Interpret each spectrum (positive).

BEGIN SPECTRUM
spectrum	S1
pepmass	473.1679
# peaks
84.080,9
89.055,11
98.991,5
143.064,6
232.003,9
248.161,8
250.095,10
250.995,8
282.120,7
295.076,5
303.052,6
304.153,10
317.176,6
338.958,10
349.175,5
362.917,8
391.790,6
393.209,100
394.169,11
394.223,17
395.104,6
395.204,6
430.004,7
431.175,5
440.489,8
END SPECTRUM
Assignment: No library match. No formula scored well. Losses from the precursor: SO3 to 393.209. Small ions: 84.080 C5H10N+. RT = 2.3 min

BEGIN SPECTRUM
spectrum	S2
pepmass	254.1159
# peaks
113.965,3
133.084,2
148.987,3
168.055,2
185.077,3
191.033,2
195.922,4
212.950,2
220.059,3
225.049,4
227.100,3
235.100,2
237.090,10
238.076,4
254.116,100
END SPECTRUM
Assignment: Best ion formula, uncertain: C12H12N7+. RT = 2.6 min

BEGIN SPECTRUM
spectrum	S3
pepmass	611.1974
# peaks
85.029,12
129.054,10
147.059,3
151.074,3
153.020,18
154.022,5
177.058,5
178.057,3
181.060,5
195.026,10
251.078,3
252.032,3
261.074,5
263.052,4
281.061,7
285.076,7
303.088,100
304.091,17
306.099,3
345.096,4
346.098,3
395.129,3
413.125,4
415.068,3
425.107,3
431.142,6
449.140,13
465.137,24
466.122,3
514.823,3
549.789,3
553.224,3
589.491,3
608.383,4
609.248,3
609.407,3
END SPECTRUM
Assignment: Composition C28H35O15+; not identified further. A better scan would help confirm this. RT = 3.2 min

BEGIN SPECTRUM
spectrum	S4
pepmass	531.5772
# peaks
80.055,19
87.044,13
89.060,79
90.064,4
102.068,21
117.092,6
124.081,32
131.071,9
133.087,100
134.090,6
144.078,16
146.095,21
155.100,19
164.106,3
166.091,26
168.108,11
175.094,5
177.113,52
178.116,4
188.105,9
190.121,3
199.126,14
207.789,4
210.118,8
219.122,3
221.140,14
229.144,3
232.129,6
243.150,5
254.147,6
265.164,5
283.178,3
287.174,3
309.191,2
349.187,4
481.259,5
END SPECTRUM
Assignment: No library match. No formula scored well. Small ions: 131.071 C6H11O3+, 89.060 C4H9O2+, 87.044 C4H7O2+. Commonly read as 89.060 (polyethylene glycol unit), though other structures fit. RT = 4.1 min

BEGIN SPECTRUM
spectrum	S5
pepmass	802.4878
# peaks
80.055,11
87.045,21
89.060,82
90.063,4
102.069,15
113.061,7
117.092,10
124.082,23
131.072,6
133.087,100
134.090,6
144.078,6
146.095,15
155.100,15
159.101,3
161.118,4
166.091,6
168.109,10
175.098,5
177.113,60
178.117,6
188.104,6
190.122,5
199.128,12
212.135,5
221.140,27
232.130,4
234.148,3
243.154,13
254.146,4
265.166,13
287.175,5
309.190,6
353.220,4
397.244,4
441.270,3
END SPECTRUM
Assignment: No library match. No formula scored well. Small ions: 146.095 C10H12N+, 117.092 C6H13O2+, 89.060 C4H9O2+, 87.045 C4H7O2+. Commonly read as 89.060 (polyethylene glycol unit), though other structures fit. RT = 4.3 min

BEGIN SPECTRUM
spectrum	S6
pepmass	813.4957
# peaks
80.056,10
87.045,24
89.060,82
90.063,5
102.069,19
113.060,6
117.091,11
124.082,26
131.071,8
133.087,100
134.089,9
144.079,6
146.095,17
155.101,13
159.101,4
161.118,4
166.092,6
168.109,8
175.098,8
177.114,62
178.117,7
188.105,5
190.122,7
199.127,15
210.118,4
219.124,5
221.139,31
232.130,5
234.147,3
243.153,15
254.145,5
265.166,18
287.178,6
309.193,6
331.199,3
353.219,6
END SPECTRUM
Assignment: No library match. No formula scored well. Small ions: 131.071 C6H11O3+, 117.091 C6H13O2+, 113.060 C6H9O2+, 89.060 C4H9O2+, 87.045 C4H7O2+. Commonly read as 89.060 (polyethylene glycol unit), though other structures fit. RT = 4.3 min

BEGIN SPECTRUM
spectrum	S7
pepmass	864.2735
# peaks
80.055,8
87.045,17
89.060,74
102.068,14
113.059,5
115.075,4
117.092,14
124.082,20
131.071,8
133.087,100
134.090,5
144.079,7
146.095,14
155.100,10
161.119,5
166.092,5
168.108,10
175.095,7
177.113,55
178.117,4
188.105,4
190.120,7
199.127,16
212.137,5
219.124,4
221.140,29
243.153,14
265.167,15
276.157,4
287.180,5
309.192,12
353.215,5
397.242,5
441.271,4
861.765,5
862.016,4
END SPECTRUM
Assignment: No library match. No formula scored well. Small ions: 117.092 C6H13O2+, 89.060 C4H9O2+, 87.045 C4H7O2+. Commonly read as 89.060 (polyethylene glycol unit), though other structures fit. RT = 4.4 min

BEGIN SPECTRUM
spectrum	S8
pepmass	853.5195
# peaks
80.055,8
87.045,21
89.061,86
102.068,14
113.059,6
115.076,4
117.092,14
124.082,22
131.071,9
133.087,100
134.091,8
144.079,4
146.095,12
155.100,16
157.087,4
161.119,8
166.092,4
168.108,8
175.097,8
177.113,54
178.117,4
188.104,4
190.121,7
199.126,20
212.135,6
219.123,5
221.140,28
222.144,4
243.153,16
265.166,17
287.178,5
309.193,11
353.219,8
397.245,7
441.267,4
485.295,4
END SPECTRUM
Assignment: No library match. No formula scored well. Small ions: 146.095 C10H12N+, 131.071 C6H11O3+, 117.092 C6H13O2+, 89.061 C4H9O2+. Commonly read as 89.061 (polyethylene glycol unit), though other structures fit. RT = 4.4 min

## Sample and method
Sample origin: Homo sapiens
MS platform: maXis
Study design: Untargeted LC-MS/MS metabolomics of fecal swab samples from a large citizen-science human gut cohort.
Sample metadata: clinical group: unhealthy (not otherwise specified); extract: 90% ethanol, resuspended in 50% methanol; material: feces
Project: AmericanGut3K dataset
